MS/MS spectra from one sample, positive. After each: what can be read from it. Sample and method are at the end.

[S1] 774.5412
+++ 30-100%	385.1822 390.1953
++ 5-30%	184.0006 [C3H7NO6P+] 184.9702 756.5382
+ 0-5%	185.9524 292.1902 633.4138 649.4304 650.4327 725.0579
-> Ion formula C45H77NO7P+; adduct and structure open. Class: Glycerophospholipids. A better scan would help confirm this. Estimated probability 0.97. tR 19.5 min.

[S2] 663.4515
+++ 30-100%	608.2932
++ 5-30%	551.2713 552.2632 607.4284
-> Ion formula C42H64O4P+; adduct and structure open. A better scan would help confirm this. Much of the strong signal is not assigned to this ion. tR 20.9 min.

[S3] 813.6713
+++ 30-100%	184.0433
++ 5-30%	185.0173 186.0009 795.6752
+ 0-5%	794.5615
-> Ion formula probably C45H93N2NaO6P+. The selected precursor is its M+2 isotope peak. Estimated probability 0.51. tR 22.0 min.

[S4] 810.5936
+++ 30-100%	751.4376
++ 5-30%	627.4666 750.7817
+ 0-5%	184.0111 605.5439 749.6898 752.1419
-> Ion formula probably C46H85NO8P+. A better scan would help confirm this. Much of the strong signal is not assigned to this ion. tR 21.7 min.

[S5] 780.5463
+++ 30-100%	146.9816 [C2H5NaO4P+] 575.5027 597.4847 721.4774 [C39H71NaO8P+ loss of C3H9N] 780.5521 [precursor]
+ 0-5%	98.0264 119.0304 149.0113 314.2786 451.8400 499.1391 509.4654 726.9260
-> Likely formula C42H80NO8P ([M+Na]+, ion C42H80NNaO8P+). Class: Glycerophospholipids. Estimated probability 0.82. tR 18.6 min.

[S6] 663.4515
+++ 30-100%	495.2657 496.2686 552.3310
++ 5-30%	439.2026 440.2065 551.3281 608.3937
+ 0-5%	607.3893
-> [M+H]+ of C42H63O4P, probably Tris(2,4-di-tert-butylphenyl)phosphate, CC(C)(C)c1ccc(OP(=O)(Oc2ccc(C(C)(C)C)cc2C(C)(C)C)Oc2ccc(C(C)(C)C)cc2C(C)(C)C)c(C(C)(C)C)c1. tR 20.9 min.

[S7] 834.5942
+++ 30-100%	146.9816 [C2H5NaO4P+] 651.5319 775.5237 [C43H77NaO8P+ loss of C3H9N] 834.5974 [precursor]
++ 5-30%	184.0731 629.5494
+ 0-5%	469.2674 491.2527 528.3439
-> Ion formula probably C46H86NNaO8P+. Class: Glycerophospholipids. Estimated probability 0.59. tR 21.2 min.

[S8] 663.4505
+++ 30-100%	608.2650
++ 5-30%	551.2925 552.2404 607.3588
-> Ion formula C42H64O4P+; adduct and structure open. A better scan would help confirm this. Much of the strong signal is not assigned to this ion. tR 20.7 min.

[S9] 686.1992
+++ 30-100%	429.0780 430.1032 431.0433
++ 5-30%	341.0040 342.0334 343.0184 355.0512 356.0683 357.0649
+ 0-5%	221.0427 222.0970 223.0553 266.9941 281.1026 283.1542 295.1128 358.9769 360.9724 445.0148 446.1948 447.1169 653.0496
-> Reads as siloxane background ion. A better scan would help confirm this. Estimated probability 0.93. tR 21.3 min.

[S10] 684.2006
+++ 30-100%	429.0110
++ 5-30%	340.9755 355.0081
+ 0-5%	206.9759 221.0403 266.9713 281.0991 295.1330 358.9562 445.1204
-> Reads as siloxane background ion. A better scan would help confirm this. Estimated probability 0.93. tR 21.5 min.

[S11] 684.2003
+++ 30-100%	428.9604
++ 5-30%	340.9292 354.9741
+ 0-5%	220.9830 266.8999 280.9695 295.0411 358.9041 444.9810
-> Reads as siloxane background ion. A better scan would help confirm this. Estimated probability 0.93. tR 21.3 min.

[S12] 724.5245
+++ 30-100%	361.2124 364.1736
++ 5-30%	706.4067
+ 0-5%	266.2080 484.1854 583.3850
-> Ion formula C41H75NO7P+; adduct and structure open. A better scan would help confirm this. tR 19.8 min.

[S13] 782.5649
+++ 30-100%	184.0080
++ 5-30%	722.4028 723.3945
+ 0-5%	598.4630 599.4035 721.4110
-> Ion formula probably C44H81NO8P+. tR 18.6 min.

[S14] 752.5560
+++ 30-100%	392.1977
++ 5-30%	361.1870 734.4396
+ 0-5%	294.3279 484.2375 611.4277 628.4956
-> Tentative formulas, best first: C43H79NO7P+ 0.50. tR 21.7 min.

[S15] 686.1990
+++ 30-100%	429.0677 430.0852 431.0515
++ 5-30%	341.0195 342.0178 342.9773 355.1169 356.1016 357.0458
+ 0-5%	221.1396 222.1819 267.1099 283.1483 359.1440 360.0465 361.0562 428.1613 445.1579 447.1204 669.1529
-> Reads as siloxane background ion. A better scan would help confirm this. Estimated probability 0.93. tR 21.5 min.

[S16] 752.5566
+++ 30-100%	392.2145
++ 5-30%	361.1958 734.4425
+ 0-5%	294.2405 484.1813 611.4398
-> Ion formula probably C43H79NO7P+. A better scan would help confirm this. Estimated probability 0.72. tR 21.5 min.

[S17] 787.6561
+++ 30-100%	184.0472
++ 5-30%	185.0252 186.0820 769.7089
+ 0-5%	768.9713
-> Ion formula probably C45H90N2O6P+. The selected precursor is its M+2 isotope peak. tR 21.9 min.

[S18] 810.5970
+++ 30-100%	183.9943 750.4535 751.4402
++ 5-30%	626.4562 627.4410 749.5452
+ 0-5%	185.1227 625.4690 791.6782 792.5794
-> Ion formula probably C46H85NO8P+. Much of the strong signal is not assigned to this ion. tR 20.6 min.

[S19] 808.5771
+++ 30-100%	146.9816 [C2H5NaO4P+] 603.5347 [C39H71O4+] 625.5162 749.5086 [C41H75NaO8P+ loss of C3H9N] 808.5820 [precursor]
+ 0-5%	184.0732 465.2370 506.3599 524.3102
-> Ion formula probably C44H84NNaO8P+. Class: Glycerophospholipids. Estimated probability 0.64. tR 20.5 min.

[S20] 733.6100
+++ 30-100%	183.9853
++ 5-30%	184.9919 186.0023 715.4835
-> Ion formula probably C41H84N2O6P+. The selected precursor is its M+2 isotope peak. tR 20.0 min.

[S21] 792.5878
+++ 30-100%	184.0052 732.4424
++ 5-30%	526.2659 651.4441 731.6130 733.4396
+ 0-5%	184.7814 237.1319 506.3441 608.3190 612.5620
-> Ion formula probably C46H83NO7P+. A better scan would help confirm this. Much of the strong signal is not assigned to this ion. tR 19.8 min.

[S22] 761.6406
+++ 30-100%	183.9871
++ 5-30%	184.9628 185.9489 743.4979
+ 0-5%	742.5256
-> Ion formula probably C43H88N2O6P+. The selected precursor is its M+2 isotope peak. tR 21.8 min.

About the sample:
Mass spectrometer: LTQ Velos ETD
Study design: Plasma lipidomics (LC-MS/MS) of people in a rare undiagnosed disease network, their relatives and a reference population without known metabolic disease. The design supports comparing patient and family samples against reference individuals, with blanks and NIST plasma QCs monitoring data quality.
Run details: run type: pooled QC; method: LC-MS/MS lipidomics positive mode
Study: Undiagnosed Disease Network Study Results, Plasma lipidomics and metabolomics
